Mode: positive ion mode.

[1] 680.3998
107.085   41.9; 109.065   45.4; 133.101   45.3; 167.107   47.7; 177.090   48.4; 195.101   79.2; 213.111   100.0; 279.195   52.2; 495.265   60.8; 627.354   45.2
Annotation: Small ions: 167.107 C10H15O2+, 109.065 C7H9O+, 107.085 C8H11+. tR 10.3 min.

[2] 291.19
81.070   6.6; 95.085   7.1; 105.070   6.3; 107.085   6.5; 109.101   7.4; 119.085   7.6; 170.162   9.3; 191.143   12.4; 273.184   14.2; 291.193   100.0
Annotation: Small ions: 119.085 C9H11+, 109.101 C8H13+, 107.085 C8H11+, 105.070 C8H9+, 95.085 C7H11+, 81.070 C6H9+. tR 10.0 min.

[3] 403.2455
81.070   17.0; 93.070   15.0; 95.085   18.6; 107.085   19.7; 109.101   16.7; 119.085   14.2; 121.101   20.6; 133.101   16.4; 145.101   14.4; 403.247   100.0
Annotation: Small ions: 119.085 C9H11+, 109.101 C8H13+, 107.085 C8H11+, 95.085 C7H11+, 93.070 C7H9+, 81.070 C6H9+. tR 10.3 min.

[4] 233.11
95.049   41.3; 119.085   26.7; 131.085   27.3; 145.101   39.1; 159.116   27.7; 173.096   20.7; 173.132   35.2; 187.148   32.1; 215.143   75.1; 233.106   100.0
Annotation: Small ions: 173.132 C13H17+, 159.116 C12H15+, 131.085 C10H11+, 119.085 C9H11+. tR 10.0 min.

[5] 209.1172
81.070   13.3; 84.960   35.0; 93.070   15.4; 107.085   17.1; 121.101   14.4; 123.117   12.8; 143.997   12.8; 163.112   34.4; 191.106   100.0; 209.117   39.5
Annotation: Small ions: 163.112 C11H15O+, 123.117 C9H15+, 107.085 C8H11+, 93.070 C7H9+, 81.070 C6H9+. tR 10.1 min.

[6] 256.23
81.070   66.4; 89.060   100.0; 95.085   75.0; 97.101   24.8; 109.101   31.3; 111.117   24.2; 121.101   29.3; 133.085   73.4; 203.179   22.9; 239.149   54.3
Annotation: Not annotated. tR 10.1 min.

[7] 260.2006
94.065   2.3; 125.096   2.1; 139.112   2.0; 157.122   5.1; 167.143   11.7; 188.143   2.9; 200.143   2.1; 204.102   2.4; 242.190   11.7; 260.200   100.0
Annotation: Small ions: 167.143 C11H19O+, 139.112 C9H15O+, 125.096 C8H13O+, 94.065 C6H8N+. tR 10.1 min.

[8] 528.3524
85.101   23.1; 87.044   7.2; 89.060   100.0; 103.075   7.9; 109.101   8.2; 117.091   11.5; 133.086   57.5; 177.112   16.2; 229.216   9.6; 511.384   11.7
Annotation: Small ions: 117.091 C6H13O2+, 109.101 C8H13+, 103.075 C5H11O2+, 89.060 C4H9O2+, 87.044 C4H7O2+, 85.101 C6H13+. tR 10.3 min.
